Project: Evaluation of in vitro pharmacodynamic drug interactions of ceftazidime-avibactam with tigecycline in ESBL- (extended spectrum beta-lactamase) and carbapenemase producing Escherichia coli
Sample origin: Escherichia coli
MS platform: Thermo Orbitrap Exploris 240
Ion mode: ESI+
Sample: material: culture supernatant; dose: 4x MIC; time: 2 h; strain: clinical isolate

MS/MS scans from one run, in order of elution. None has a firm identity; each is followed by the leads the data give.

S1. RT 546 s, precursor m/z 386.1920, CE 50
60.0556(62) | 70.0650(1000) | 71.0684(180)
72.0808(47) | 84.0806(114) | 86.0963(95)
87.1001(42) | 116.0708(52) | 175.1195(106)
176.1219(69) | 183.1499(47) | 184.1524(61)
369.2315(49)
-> Best ion formula, uncertain: C17H28N3O7+. This spectrum alone may not be enough to confirm it. The spectrum may be mixed.
Assigned peaks: m/z 183.1499 C10H19N2O+; m/z 116.0708 C5H10NO2+; m/z 86.0963 C5H12N+; m/z 84.0806 C5H10N+; m/z 72.0808 C4H10N+; m/z 70.0650 C4H8N+

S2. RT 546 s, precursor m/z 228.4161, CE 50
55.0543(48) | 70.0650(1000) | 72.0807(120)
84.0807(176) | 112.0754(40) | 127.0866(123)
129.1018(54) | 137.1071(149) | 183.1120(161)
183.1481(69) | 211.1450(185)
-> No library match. No formula scored well.

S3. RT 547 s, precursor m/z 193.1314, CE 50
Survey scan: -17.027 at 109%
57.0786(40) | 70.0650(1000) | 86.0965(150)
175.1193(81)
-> Best ion formula, uncertain: C9H18N2NaO+. This ion alone may not settle the call.
Assigned peaks: m/z 86.0965 C5H12N+; m/z 70.0650 C4H8N+

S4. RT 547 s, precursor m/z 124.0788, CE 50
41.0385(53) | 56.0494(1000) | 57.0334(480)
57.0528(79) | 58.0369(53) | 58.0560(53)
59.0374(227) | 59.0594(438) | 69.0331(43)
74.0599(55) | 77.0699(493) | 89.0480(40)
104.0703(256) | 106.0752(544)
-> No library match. No formula scored well. The spectrum may be mixed.

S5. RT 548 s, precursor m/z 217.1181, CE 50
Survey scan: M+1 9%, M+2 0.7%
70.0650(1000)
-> Ion C9H17N2O4+, likely [M+H]+ of C9H16N2O4; structure open. Likely class: Carboxylic acids and derivatives. This scan alone may not settle the call.
Structure candidates for C9H16N2O4 [M+H]+, most likely first: 0.42 prolylthreonine, CC(O)C(NC(=O)C1CCCN1)C(=O)O; 0.04 H-thr-pro-oh, CC(O)C(N)C(=O)N1CCCC1C(=O)O; 0.54 not listed
Assigned peaks: m/z 70.0650 C4H8N+

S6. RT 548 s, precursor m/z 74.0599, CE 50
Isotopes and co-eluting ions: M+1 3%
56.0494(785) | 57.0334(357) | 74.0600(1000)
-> Ion C3H8NO+, likely [M+H]+ of C3H7NO; structure open.
Structure candidates for C3H7NO [M+H]+, most likely first: 0.23 Aminoacetone, CC(=O)CN; 0.77 not listed
Assigned peaks: m/z 74.0600 precursor; m/z 57.0334 C3H5O+ (NH3 lost); m/z 56.0494 C3H6N+ (H2O lost)

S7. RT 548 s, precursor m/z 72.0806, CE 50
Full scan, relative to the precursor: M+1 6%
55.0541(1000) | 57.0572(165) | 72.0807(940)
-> Composition C4H10N+; not identified further. May be an in-source fragment.
Assigned peaks: m/z 72.0807 precursor; m/z 55.0541 C4H7+ (NH3 lost)

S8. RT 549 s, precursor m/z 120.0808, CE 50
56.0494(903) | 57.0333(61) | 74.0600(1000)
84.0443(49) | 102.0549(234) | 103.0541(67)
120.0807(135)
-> Composition C8H10N+; not identified further. This scan alone may not settle the call. Much of the strong signal is not assigned to this ion. The spectrum may be mixed.

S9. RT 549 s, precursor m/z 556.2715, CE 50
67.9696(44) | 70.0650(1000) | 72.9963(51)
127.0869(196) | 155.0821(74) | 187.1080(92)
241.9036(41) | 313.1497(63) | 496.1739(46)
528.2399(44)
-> Best ion formula, uncertain: C23H38N7O9+.
Assigned peaks: m/z 528.2399 C21H34N7O9+ (C2H4 lost); m/z 187.1080 C8H15N2O3+; m/z 155.0821 C7H11N2O2+; m/z 127.0869 C6H11N2O+; m/z 70.0650 C4H8N+

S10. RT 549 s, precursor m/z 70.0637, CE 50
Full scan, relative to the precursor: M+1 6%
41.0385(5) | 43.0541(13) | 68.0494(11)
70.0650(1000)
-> Best ion formula, uncertain: C4H8N+.
Assigned peaks: m/z 70.0650 precursor; m/z 43.0541 C3H7+ (HCN lost); m/z 41.0385 C3H5+ (CH3N lost)

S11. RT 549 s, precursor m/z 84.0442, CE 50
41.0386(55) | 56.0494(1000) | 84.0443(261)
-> Composition C4H6NO+; not identified further. This scan alone may not settle the call.
Assigned peaks: m/z 84.0443 precursor; m/z 56.0494 C3H6N+ (CO lost); m/z 41.0386 C3H5+ (HNCO lost)

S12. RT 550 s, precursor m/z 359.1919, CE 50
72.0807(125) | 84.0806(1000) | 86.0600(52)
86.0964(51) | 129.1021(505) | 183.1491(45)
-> Ion C15H27N4O6+, likely [M+H]+ of C15H26N4O6; structure open. The spectrum may be mixed.
Assigned peaks: m/z 183.1491 C10H19N2O+; m/z 129.1021 C6H13N2O+; m/z 86.0964 C5H12N+; m/z 86.0600 C4H8NO+; m/z 84.0806 C5H10N+; m/z 72.0807 C4H10N+

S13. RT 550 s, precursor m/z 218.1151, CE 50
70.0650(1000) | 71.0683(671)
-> Best ion formula, uncertain: C11H17NNaO2+. This ion alone may not settle the call. The spectrum may be mixed.
Assigned peaks: m/z 70.0650 C4H8N+

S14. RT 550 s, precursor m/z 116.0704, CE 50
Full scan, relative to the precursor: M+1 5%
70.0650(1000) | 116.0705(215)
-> Ion C5H10NO2+, likely [M+H]+ of C5H9NO2; structure open. Likely class: Carboxylic acids and derivatives. This scan alone may not settle the call.
Structure candidates for C5H9NO2 [M+H]+, most likely first: 0.33 Proline, O=C(O)C1CCCN1; 0.67 not listed
Assigned peaks: m/z 116.0705 precursor; m/z 70.0650 C4H8N+ (CH2O2 lost)

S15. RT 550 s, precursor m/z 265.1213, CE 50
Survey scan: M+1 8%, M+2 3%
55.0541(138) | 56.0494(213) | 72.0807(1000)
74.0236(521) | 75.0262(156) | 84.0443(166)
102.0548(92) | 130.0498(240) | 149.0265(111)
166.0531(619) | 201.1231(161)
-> [M+H]+ of C10H20N2O4S; a weak lead is CC(C)C(N)C(=O)NC(CC[S+](C)[O-])C(=O)O or something close to it. Likely class: Carboxylic acids and derivatives.
Structure candidates for C10H20N2O4S [M+H]+, most likely first: 0.65 CC(C)C(N)C(=O)NC(CC[S+](C)[O-])C(=O)O; 0.35 not listed
Assigned peaks: m/z 201.1231 C9H17N2O3+ (CH4OS lost); m/z 166.0531 C5H12NO3S+ (C5H9NO lost); m/z 149.0265 C5H9O3S+; m/z 130.0498 C5H8NO3+; m/z 102.0548 C4H8NO2+; m/z 84.0443 C4H6NO+; m/z 74.0236 C2H4NO2+; m/z 72.0807 C4H10N+; m/z 56.0494 C3H6N+; m/z 55.0541 C4H7+

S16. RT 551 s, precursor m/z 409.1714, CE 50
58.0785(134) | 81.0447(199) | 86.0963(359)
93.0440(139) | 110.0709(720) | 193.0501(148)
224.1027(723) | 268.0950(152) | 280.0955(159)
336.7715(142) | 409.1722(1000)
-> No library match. No formula scored well. Low-mass fragments fit 110.0709 C5H8N3+, 86.0963 C5H12N+, 81.0447 C4H5N2+. Commonly read as 110.0709 (histidine immonium), 86.0963 (leucine or isoleucine immonium), though other structures fit.

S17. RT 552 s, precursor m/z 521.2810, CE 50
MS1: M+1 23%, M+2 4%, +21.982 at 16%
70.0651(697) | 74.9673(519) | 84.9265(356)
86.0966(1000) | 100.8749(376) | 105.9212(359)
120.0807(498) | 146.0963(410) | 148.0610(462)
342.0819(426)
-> [2M+H]+ of C11H20N2O5; probably Leu-Glu, CC(C)CC(N)C(=O)NC(CCC(=O)O)C(=O)O or a near isomer. Likely class: Carboxylic acids and derivatives. This ion alone may not settle the call.
Assigned peaks: m/z 148.0610 C5H10NO4+; m/z 146.0963 C10H12N+; m/z 120.0807 C8H10N+; m/z 86.0966 C5H12N+; m/z 70.0651 C4H8N+

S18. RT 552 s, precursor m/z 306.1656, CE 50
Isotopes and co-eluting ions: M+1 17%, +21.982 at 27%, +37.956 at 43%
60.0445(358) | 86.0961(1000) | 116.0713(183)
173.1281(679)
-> Ion C12H24N3O6+, likely [M+H]+ of C12H23N3O6; structure open. Likely class: Polypeptides.
Structure candidates for C12H23N3O6 [M+H]+, most likely first: 0.12 Ser-Leu-Ser, CC(C)CC(NC(=O)C(N)CO)C(=O)NC(CO)C(=O)O; 0.88 not listed
Assigned peaks: m/z 173.1281 C8H17N2O2+; m/z 116.0713 C5H10NO2+; m/z 86.0961 C5H12N+; m/z 60.0445 C2H6NO+

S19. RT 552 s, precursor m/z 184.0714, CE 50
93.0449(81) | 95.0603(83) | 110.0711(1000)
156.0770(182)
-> [M+H]+ of C7H9N3O3; best candidate, uncertain: 2-formamido-3-(1H-imidazol-5-yl)propanoic acid, O=CNC(Cc1cnc[nH]1)C(=O)O. Likely class: Carboxylic acids and derivatives.
Structure candidates for C7H9N3O3 [M+H]+, most likely first: 0.64 2-formamido-3-(1H-imidazol-5-yl)propanoic acid, O=CNC(Cc1cnc[nH]1)C(=O)O; 0.36 not listed
Assigned peaks: m/z 156.0770 C6H10N3O2+ (CO lost); m/z 110.0711 C5H8N3+ (C2H2O3 lost); m/z 95.0603 C5H7N2+ (C2H3NO3 lost); m/z 93.0449 C5H5N2+ (C2H5NO3 lost)

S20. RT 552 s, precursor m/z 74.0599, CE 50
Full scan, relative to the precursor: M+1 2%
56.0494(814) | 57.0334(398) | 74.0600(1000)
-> Ion C3H8NO+, likely [M+H]+ of C3H7NO; structure open.
Structure candidates for C3H7NO [M+H]+, most likely first: 0.22 Aminoacetone, CC(=O)CN; 0.09 Propanamide, CCC(N)=O; 0.03 2-aminoprop-2-en-1-ol, C=C(N)CO; 0.66 not listed
Assigned peaks: m/z 74.0600 precursor; m/z 57.0334 C3H5O+ (NH3 lost); m/z 56.0494 C3H6N+ (H2O lost)

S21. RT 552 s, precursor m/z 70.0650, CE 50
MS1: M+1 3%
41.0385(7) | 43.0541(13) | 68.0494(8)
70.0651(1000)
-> Composition C4H8N+; not identified further.
Assigned peaks: m/z 70.0651 precursor; m/z 43.0541 C3H7+ (HCN lost); m/z 41.0385 C3H5+ (CH3N lost)

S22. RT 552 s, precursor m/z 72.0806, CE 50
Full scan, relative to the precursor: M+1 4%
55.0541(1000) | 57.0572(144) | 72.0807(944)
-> Composition C4H10N+; not identified further. May be an in-source fragment.
Assigned peaks: m/z 72.0807 precursor; m/z 55.0541 C4H7+ (NH3 lost)

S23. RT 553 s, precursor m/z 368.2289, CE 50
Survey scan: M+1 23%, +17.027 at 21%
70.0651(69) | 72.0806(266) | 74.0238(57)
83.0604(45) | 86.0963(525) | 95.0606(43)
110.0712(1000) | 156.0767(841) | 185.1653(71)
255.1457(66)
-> Ion C17H30N5O4+, likely [M+H]+ of C17H29N5O4; structure open. Likely class: Polypeptides.
Structure candidates for C17H29N5O4 [M+H]+, most likely first: 0.30 CCC(C)C(N)C(=O)NC(C(=O)NC(Cc1cnc[nH]1)C(=O)O)C(C)C; 0.03 CC(C)CC(N)C(=O)NC(C(=O)NC(Cc1cnc[nH]1)C(=O)O)C(C)C; 0.67 not listed
Assigned peaks: m/z 255.1457 C11H19N4O3+; m/z 185.1653 C10H21N2O+; m/z 156.0767 C6H10N3O2+; m/z 110.0712 C5H8N3+; m/z 95.0606 C5H7N2+; m/z 86.0963 C5H12N+; m/z 83.0604 C4H7N2+; m/z 74.0238 C2H4NO2+; m/z 72.0806 C4H10N+; m/z 70.0651 C4H8N+

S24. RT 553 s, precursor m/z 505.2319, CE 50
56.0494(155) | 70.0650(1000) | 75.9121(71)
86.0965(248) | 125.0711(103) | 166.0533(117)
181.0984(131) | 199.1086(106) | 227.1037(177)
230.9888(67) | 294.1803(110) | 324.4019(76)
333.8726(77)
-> Best ion formula, uncertain: C21H37N4O8S+.
Assigned peaks: m/z 294.1803 C15H24N3O3+; m/z 166.0533 C5H12NO3S+; m/z 125.0711 C6H9N2O+; m/z 86.0965 C5H12N+; m/z 70.0650 C4H8N+; m/z 56.0494 C3H6N+

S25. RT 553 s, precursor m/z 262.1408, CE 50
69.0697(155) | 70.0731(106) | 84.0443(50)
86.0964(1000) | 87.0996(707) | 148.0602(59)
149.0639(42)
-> Best ion formula, uncertain: C13H21NNaO3+. This ion alone may not settle the call. The spectrum may be mixed.
Assigned peaks: m/z 86.0964 C5H12N+; m/z 84.0443 C4H6NO+; m/z 69.0697 C5H9+
